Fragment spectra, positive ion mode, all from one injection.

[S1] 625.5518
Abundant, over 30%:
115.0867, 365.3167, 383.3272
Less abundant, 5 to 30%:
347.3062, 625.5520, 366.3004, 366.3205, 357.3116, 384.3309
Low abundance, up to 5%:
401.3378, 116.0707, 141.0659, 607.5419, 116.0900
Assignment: C37H73N2O5+; most likely C37H72N2O5 as [M+H]+. No structure assigned. Class: Carboxylic acids and derivatives. Estimated probability 1.00. RT = 8.6 min.
Chance of each structure for C37H72N2O5 [M+H]+: Ornithine-containing lipid, CC(C)CCCCCCCCCCCC(=O)OC(CCCCCCCCCCCC(C)C)CC(=O)NC(CCCN)C(=O)O 13%; other 87%
Peak assignments: 115.0867: C5H11N2O+; 357.3116: C20H41N2O3+; 365.3167: C22H41N2O2+; 366.3004: C22H40NO3+; 383.3272: C22H43N2O3+; 401.3378: C22H45N2O4+; 625.5520: precursor

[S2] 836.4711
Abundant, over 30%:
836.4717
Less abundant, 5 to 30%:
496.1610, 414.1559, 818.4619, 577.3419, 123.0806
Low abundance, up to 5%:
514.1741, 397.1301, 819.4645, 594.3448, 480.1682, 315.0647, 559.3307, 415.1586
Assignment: Mass differences fit H2O to 818.4619. Fragments with one fitting formula: 123.0806 C8H11O+. RT = 7.1 min

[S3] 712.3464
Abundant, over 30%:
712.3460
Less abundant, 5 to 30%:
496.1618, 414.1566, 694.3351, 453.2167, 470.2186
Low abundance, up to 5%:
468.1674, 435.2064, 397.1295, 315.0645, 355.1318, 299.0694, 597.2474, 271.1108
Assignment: Mass differences fit H2O to 694.3351. RT = 3.7 min

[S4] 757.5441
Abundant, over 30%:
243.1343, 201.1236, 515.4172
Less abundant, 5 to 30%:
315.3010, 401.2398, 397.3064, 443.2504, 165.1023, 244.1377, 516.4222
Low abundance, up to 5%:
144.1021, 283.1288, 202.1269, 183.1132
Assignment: C38H73N6O9+; most likely C38H72N6O9 as [M+H]+. No structure assigned. Class: Fatty Acyls. Estimated probability 0.87. RT = 6.8 min.
Peak assignments: 144.1021: C7H14NO2+; 165.1023: C9H13N2O+; 201.1236: C9H17N2O3+; 243.1343: C11H19N2O4+; 315.3010: C18H39N2O2+; 401.2398: C18H33N4O6+; 443.2504: C20H35N4O7+; 515.4172: C27H55N4O5+

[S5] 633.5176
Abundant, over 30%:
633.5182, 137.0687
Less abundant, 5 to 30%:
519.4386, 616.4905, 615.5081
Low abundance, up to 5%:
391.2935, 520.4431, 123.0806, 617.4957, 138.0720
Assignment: C36H70N2NaO5+; most likely C36H70N2O5 as [M+Na]+. No structure assigned. Class: Carboxylic acids and derivatives. Estimated probability 0.98. RT = 8.5 min.
Chance of each structure for C36H70N2O5 [M+Na]+: CCCCCCCCCCCCCC(CC(=O)NC(CCCN)C(=O)O)OC(=O)CCCCCCCCCCCC(C)C (in silico) 7%; CC(C)CCCCCCCCCCCC(=O)OC(CCCCCCCCCCC(C)C)CC(=O)NC(CCCN)C(=O)O (in silico) 6%; NAOrn 15:0/16:0, CCCCCCCCCCCCCCC(=O)OC(CCCCCCCC)CCCCCCC(=O)NC(CCCN)C(=O)O 4%; other 83%
Peak assignments: 137.0687: C5H10N2NaO+; 391.2935: C21H40N2NaO3+; 519.4386: C31H60NaO4+ (loss of C5H10N2O); 615.5081: C36H68N2NaO4+ (loss of H2O); 616.4905: C36H67NNaO5+ (loss of NH3); 633.5182: precursor

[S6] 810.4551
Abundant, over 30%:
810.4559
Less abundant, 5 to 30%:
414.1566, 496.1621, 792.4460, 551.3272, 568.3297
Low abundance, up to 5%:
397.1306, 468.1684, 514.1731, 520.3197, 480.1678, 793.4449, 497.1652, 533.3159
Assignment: Mass differences fit H2O to 792.4460. RT = 6.8 min

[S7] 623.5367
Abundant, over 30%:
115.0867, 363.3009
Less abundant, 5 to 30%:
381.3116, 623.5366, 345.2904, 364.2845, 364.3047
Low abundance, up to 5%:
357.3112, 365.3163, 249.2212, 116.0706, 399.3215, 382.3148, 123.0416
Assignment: Tentatively CCCCCCCCCC=CCCCCCCCC(=O)OC(CCCCCC)CCCCCC(=O)NC(CCCN)C(=O)O or a related isomer (C37H70N2O5, [M+H]+). Class: Carboxylic acids and derivatives. Estimated probability 0.53. RT = 8.4 min.
Peak assignments: 115.0867: C5H11N2O+; 249.2212: C17H29O+; 357.3112: C20H41N2O3+; 363.3009: C22H39N2O2+; 364.2845: C22H38NO3+; 365.3163: C22H41N2O2+; 381.3116: C22H41N2O3+; 623.5366: precursor

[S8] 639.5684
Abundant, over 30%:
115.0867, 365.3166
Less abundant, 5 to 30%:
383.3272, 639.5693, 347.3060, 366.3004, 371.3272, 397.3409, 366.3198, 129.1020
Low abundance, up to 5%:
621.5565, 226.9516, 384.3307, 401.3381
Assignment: Tentatively CCCCCCCCCCCCCC(=O)OC(CCCCCCCCCC)CCCCCCCC(=O)NC(CCCN)C(=O)O or a related isomer (C38H74N2O5, [M+H]+). Class: Carboxylic acids and derivatives. Estimated probability 0.52. RT = 10.8 min.
Peak assignments: 115.0867: C5H11N2O+; 129.1020: C6H13N2O+; 347.3060: C22H39N2O+; 365.3166: C22H41N2O2+; 366.3004: C22H40NO3+; 371.3272: C21H43N2O3+; 383.3272: C22H43N2O3+; 621.5565: C38H73N2O4+ (loss of H2O); 639.5693: precursor

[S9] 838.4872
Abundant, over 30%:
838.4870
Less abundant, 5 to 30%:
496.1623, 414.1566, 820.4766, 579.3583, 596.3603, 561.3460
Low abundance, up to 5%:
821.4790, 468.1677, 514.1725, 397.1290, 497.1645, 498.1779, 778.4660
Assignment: Mass differences fit H2O to 820.4766, C2H4O2 to 778.4660. RT = 7.3 min

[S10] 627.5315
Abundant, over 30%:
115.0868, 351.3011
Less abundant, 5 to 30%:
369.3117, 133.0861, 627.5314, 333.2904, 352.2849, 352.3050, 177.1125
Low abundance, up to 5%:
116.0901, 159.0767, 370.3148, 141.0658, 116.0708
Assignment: C36H71N2O6+; most likely C36H70N2O6 as [M+H]+. No structure assigned. Class: Carboxylic acids and derivatives. Estimated probability 0.88. RT = 8.3 min.
Peak assignments: 115.0868: C5H11N2O+; 333.2904: C21H37N2O+; 351.3011: C21H39N2O2+; 352.2849: C21H38NO3+; 369.3117: C21H41N2O3+; 627.5314: precursor

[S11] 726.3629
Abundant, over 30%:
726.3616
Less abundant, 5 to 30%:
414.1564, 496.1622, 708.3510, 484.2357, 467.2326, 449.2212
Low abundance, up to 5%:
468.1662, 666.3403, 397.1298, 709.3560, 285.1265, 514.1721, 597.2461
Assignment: Mass differences fit H2O to 708.3510, C2H4O2 to 666.3403. RT = 4.1 min

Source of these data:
Sample origin: Flavobacterium sp. CF108
Mass spectrometer: Q Exactive
Preparation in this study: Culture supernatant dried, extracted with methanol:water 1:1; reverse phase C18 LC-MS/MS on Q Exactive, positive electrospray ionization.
Sample: material: culture supernatant; extract: methanol-water (1:1); medium: R2A; strain: Flavobacterium sp. CF108; method: C18 reverse phase, positive mode, Q Exactive
Data set: Populus trees 153 microbial isolates
